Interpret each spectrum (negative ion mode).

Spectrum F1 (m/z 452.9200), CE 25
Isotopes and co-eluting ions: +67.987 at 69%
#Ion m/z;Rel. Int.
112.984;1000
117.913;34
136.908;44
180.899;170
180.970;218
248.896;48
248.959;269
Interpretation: Likely inorganic or metal-containing ion. RT = 955 s

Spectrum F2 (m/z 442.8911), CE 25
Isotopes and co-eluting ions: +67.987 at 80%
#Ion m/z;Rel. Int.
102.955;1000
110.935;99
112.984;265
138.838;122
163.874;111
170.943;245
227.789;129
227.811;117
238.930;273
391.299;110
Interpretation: Likely inorganic or metal-containing ion. RT = 955 s

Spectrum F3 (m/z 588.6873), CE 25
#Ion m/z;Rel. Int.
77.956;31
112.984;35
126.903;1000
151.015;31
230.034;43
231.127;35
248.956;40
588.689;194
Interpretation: Likely inorganic or metal-containing ion. RT = 949 s

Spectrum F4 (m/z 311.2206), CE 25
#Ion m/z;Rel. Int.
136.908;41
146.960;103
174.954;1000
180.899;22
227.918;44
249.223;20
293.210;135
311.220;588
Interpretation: Ion formula probably C18H31O4-. Much of the strong signal is not assigned to this ion. The spectrum may be mixed. RT = 957 s

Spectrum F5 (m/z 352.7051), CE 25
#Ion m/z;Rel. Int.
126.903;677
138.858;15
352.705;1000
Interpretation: Likely inorganic or metal-containing ion. RT = 942 s

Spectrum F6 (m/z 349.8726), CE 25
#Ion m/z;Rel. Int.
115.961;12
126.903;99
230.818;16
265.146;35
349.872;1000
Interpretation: Likely inorganic or metal-containing ion. RT = 943 s

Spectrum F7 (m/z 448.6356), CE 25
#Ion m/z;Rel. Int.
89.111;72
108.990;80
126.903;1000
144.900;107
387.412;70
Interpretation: Likely inorganic or metal-containing ion. RT = 944 s

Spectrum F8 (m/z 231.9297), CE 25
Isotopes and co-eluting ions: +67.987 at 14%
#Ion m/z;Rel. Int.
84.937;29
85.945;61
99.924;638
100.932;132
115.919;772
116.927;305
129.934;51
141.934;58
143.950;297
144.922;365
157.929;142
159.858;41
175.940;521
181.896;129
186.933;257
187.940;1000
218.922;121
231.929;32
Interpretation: Likely inorganic or metal-containing ion. RT = 943 s

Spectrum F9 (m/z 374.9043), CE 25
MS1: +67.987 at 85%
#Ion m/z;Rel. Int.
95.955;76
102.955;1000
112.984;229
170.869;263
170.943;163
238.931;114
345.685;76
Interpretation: Reads as salt cluster ion (C5H5O10ClNa5-). This scan alone may not settle the call. RT = 954 s

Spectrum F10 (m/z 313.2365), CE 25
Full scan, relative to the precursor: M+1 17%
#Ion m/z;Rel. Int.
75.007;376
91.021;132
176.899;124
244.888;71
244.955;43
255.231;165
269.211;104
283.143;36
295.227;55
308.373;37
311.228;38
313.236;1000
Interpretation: Ion formula probably C18H33O4-. RT = 954 s

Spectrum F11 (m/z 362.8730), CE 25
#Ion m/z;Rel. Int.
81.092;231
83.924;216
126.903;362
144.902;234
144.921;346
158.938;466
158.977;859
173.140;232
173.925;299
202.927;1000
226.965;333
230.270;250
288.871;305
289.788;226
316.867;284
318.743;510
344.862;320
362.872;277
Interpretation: Likely inorganic or metal-containing ion. The spectrum may be mixed. RT = 945 s

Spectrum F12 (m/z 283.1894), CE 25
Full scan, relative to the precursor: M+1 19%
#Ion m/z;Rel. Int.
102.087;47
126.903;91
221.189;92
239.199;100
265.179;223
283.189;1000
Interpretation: C16H27O4-; most likely C16H28O4 as [M-H]-. No structure assigned. Likely class: Fatty Acyls. RT = 949 s.
Peaks: m/z 221.189 C15H25O- (loss of CH2O3) | m/z 265.179 C16H25O3- (loss of H2O) | m/z 283.189 precursor

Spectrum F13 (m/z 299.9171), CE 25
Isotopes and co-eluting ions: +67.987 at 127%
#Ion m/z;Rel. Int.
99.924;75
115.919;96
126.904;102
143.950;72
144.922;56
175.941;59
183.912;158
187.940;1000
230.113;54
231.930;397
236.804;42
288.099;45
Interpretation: Likely inorganic or metal-containing ion. RT = 956 s

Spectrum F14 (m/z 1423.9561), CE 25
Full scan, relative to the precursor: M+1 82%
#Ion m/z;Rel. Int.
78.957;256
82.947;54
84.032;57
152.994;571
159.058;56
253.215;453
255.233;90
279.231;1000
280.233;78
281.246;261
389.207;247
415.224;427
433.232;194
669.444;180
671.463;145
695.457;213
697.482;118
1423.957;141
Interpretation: C79H141O17P2-; most likely C79H142O17P2 as [M-H]-. No structure assigned. Likely class: Glycerophospholipids. RT = 945 s.
Peaks: m/z 152.994 C3H6O5P- | m/z 253.215 C16H29O2- | m/z 279.231 C18H31O2- | m/z 281.246 C18H33O2- | m/z 389.207 C19H34O6P- | m/z 433.232 C21H38O7P- | m/z 1423.957 precursor

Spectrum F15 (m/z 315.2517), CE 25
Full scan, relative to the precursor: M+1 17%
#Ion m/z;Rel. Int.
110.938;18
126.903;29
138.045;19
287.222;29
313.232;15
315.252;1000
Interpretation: Ion formula probably C18H35O4-. This scan alone may not settle the call. RT = 942 s

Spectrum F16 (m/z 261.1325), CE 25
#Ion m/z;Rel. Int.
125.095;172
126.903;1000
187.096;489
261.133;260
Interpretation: Ion formula probably C12H21O6-. This scan alone may not settle the call. The spectrum may be mixed. RT = 947 s

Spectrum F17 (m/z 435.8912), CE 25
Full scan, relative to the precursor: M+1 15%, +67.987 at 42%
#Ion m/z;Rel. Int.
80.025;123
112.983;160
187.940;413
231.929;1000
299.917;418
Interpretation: Likely inorganic or metal-containing ion. RT = 957 s

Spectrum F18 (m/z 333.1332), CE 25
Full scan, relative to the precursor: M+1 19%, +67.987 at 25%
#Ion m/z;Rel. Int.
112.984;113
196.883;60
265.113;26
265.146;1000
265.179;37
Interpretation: Ion formula probably C13H26NaO6S-. This ion alone may not settle the call. RT = 954 s.
Peaks: m/z 265.146 C12H25O4S- (loss of CHNaO2)

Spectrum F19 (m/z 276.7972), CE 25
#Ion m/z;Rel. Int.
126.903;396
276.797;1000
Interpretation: Likely inorganic or metal-containing ion. RT = 941 s

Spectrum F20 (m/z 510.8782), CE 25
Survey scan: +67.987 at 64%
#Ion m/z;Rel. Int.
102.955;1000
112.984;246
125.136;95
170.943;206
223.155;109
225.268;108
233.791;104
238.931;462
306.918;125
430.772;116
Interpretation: Likely inorganic or metal-containing ion. RT = 956 s

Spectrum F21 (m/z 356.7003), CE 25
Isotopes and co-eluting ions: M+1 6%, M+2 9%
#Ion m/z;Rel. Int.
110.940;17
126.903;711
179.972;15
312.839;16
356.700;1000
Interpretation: Likely inorganic or metal-containing ion. RT = 943 s

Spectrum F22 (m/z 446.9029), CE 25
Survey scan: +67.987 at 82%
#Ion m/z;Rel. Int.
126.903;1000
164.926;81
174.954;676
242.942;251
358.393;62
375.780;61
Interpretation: Likely inorganic or metal-containing ion. This scan alone may not settle the call. RT = 940 s

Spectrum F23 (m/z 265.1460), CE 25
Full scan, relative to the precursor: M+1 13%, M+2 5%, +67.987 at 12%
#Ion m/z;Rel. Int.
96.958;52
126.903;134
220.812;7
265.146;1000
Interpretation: Likely inorganic or metal-containing ion. RT = 945 s

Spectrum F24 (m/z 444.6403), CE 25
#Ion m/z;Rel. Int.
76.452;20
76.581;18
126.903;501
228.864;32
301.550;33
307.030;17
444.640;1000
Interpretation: Likely inorganic or metal-containing ion. This scan alone may not settle the call. RT = 949 s

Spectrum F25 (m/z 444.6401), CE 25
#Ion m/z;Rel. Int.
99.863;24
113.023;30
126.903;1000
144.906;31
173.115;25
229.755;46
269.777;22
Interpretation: Likely inorganic or metal-containing ion. This scan alone may not settle the call. RT = 942 s

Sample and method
Sample origin: Mus musculus
Mass spectrometer: Thermo Q Exactive Plus Orbitrap
Study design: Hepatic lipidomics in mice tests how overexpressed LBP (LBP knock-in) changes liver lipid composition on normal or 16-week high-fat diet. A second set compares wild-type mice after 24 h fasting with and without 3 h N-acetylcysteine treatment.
Genotype: LBP overexpression knock-in (LBP KI/KI)
Method: negative mode, reversed phase C18
Treatment: normal diet
Time: 16 weeks
Material: liver
Data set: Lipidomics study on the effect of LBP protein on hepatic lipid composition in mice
